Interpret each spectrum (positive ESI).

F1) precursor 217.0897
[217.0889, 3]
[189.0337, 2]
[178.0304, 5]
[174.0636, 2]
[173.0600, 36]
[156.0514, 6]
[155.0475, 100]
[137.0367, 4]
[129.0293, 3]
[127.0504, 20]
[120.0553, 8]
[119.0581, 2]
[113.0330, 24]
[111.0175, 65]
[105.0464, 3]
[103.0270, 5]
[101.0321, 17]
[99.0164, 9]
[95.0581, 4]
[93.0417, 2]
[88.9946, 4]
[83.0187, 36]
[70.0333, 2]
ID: Unknown. RT 2.7 min.

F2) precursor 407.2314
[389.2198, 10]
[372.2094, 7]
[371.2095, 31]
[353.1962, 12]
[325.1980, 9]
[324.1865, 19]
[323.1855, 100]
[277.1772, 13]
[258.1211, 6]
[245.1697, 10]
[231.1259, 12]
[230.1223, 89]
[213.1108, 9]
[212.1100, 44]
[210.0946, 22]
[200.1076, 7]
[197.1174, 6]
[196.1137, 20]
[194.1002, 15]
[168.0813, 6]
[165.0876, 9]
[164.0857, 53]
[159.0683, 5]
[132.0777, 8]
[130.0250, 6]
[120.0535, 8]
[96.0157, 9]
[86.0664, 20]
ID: Neutral losses: H2O to 389.2198, 2 H2O to 371.2095. RT 2.2 min.

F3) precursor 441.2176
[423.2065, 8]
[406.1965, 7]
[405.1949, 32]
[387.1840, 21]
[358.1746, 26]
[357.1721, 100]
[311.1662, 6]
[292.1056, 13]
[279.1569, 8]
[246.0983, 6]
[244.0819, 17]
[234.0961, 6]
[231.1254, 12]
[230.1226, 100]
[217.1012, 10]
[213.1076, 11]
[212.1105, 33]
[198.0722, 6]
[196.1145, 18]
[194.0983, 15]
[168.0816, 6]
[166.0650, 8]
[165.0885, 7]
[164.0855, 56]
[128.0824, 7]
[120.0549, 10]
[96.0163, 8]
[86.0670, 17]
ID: Neutral losses: 2 H2O to 405.1949, 3 H2O to 387.1840. Fragments with one fitting formula: 168.0816 C12H10N+, 120.0549 C6H6N3+. RT 2.6 min.

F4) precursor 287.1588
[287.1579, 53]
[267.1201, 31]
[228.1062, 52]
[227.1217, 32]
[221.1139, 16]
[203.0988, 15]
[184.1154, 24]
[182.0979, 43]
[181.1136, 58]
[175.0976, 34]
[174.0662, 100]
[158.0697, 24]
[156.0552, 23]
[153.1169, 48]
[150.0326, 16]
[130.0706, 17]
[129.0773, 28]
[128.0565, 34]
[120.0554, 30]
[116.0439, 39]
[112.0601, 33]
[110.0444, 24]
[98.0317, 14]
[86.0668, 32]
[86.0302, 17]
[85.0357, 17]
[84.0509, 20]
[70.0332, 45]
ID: Fragments with one fitting formula: 120.0554 C6H6N3+. RT 2.5 min.

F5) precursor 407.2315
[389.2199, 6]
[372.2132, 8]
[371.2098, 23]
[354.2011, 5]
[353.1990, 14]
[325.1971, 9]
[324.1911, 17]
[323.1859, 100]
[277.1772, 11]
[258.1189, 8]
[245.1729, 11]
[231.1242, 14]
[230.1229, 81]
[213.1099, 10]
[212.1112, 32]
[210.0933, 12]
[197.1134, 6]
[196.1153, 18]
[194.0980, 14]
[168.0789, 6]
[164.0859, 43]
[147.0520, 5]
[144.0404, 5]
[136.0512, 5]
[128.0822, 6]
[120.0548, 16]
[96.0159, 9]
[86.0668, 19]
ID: Neutral losses: 2 H2O to 371.2098, 3 H2O to 353.1990. Fragments with one fitting formula: 120.0548 C6H6N3+. RT 2.2 min.

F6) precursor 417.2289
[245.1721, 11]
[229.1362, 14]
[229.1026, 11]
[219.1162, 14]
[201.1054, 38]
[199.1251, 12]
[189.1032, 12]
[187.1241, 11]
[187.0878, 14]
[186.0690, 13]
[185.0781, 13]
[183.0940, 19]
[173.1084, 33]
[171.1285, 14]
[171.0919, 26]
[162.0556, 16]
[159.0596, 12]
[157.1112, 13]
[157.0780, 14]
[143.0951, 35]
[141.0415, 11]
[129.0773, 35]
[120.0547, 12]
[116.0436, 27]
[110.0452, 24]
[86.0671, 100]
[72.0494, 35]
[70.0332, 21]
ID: Fragments with one fitting formula: 171.0919 C11H11N2+, 120.0547 C6H6N3+. RT 2.4 min.

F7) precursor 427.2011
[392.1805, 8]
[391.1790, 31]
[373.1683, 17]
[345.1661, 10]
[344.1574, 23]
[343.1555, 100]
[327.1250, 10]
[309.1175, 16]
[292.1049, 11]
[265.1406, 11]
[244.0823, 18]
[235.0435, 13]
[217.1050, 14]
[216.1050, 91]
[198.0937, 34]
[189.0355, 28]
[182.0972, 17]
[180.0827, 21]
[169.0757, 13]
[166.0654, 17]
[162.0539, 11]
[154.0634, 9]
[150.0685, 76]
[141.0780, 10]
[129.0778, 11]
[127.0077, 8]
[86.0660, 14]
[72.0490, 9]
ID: Neutral losses: 2 H2O to 391.1790, 3 H2O to 373.1683. RT 2.1 min.

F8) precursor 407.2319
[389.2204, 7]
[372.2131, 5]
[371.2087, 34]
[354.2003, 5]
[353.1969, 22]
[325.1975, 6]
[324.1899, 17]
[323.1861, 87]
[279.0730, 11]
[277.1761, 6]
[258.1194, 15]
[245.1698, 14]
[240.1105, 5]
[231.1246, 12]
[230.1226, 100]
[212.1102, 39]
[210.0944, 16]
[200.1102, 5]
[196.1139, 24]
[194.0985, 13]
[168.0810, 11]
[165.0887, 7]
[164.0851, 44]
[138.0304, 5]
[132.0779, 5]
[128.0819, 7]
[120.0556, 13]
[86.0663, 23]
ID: Neutral losses: 2 H2O to 371.2087. Fragments with one fitting formula: 120.0556 C6H6N3+. RT 2.3 min.

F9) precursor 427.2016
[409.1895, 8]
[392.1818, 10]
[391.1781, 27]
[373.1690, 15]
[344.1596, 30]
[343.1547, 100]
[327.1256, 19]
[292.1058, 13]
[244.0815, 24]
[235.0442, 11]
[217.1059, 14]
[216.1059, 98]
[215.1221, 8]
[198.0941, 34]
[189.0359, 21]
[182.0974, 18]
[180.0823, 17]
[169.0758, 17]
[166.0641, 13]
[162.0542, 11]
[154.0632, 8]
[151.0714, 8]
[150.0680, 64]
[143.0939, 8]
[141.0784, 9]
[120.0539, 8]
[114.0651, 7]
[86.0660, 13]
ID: Neutral losses: 2 H2O to 391.1781, 3 H2O to 373.1690. Formula candidates: C19H31N4O5S+, score 0.12. RT 2.2 min.

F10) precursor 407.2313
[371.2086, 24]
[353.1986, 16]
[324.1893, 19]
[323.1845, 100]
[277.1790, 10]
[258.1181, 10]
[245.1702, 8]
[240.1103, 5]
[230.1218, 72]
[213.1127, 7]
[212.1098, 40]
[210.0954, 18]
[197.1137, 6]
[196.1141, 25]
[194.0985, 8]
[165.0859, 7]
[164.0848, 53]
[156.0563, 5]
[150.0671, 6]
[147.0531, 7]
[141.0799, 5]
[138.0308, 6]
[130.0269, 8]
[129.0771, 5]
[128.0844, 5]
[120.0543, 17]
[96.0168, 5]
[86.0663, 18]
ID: Neutral losses: 2 H2O to 371.2086, 3 H2O to 353.1986. RT 2.2 min.

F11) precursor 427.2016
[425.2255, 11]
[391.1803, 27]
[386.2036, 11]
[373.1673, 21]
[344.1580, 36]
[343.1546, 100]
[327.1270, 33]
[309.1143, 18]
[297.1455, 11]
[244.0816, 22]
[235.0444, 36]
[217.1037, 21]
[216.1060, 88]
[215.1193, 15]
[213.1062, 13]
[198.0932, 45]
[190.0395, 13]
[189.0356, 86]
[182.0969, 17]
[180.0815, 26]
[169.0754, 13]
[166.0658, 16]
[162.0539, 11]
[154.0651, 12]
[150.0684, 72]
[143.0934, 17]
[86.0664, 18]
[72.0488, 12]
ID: Neutral losses: 2 H2O to 391.1803, 3 H2O to 373.1673. RT 2.2 min.

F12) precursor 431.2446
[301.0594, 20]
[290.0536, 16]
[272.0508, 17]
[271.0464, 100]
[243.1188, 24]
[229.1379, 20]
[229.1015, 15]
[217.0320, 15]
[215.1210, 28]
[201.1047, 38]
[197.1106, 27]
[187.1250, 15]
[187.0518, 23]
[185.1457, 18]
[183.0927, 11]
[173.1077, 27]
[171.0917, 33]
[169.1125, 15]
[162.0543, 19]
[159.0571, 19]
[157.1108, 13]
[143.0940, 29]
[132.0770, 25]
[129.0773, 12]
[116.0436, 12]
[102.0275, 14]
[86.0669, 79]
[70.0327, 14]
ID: Fragments with one fitting formula: 171.0917 C11H11N2+. RT 2.6 min.

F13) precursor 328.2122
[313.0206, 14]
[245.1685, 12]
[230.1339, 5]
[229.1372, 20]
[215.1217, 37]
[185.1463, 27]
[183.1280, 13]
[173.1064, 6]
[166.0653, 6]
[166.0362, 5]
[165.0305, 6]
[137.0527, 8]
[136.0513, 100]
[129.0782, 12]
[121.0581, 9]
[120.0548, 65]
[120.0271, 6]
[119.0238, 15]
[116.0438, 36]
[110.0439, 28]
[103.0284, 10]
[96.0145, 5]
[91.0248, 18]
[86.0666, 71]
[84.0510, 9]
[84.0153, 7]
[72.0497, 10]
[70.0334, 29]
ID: Fragments with one fitting formula: 173.1064 C11H13N2+, 120.0548 C6H6N3+. RT 2.3 min.

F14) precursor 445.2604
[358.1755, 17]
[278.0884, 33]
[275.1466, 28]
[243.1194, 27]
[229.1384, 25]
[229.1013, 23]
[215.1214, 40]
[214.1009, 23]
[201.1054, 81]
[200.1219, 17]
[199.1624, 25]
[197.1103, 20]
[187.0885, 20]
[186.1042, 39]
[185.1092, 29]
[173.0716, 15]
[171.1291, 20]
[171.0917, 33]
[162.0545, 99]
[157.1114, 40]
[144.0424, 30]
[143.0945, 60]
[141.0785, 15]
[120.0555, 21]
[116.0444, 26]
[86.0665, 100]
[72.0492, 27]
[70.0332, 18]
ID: Fragments with one fitting formula: 171.0917 C11H11N2+, 120.0555 C6H6N3+. RT 2.7 min.

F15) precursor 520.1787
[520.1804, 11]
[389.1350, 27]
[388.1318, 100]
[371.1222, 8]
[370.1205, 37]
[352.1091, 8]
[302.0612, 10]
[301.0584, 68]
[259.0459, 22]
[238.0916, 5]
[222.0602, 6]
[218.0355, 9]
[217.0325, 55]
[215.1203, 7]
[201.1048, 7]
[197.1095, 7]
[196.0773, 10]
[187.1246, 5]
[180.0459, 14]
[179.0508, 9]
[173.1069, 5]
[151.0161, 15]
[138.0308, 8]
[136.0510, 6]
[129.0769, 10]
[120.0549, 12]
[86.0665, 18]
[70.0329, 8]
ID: Fragments with one fitting formula: 173.1069 C11H13N2+, 120.0549 C6H6N3+. RT 2.5 min.

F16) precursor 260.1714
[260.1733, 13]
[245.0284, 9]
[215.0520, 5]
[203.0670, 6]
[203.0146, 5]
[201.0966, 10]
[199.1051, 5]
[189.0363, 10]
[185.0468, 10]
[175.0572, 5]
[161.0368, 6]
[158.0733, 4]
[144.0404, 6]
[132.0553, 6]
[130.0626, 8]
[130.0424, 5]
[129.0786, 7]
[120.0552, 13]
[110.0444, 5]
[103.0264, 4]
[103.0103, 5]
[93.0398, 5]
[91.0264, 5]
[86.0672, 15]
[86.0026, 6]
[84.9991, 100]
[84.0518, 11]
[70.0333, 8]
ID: Unassigned. RT 2.7 min.

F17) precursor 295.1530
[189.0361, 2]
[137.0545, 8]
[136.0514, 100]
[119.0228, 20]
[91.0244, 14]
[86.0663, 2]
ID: Formula candidates: C16H23O5+, score 0.10. RT 2.2 min.

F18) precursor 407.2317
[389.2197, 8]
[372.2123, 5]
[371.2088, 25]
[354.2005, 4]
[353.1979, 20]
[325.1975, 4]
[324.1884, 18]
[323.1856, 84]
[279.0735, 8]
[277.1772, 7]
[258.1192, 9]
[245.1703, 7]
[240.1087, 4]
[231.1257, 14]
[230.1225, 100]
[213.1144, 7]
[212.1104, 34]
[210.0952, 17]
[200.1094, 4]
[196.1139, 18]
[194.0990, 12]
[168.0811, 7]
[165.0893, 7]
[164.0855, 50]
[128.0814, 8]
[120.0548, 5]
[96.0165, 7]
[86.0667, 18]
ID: Neutral losses: 2 H2O to 371.2088, 3 H2O to 353.1979. Fragments with one fitting formula: 128.0814 C5H10N3O+, 120.0548 C6H6N3+. RT 2.4 min.

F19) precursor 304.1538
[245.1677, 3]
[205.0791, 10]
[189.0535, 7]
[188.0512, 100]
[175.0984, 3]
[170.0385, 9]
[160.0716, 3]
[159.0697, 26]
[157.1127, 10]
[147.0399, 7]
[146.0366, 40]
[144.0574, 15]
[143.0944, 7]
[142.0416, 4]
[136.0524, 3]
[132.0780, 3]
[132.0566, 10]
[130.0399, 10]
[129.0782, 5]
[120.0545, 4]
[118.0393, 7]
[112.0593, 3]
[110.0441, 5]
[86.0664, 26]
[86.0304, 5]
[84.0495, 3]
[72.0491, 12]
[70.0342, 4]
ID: Fragments with one fitting formula: 130.0399 C7H4N3+, 118.0393 C6H4N3+. RT 2.3 min.

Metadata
Organism or sample type: Cortinarius cinnamomeus
Instrument: impact HD
Setting: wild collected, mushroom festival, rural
Material: mushroom fruiting body tissue
Extract: methanol
Project: Mount Pisgah Mushrooms 2019 Samples
Tags: Mushrooms, Mount Pisgah
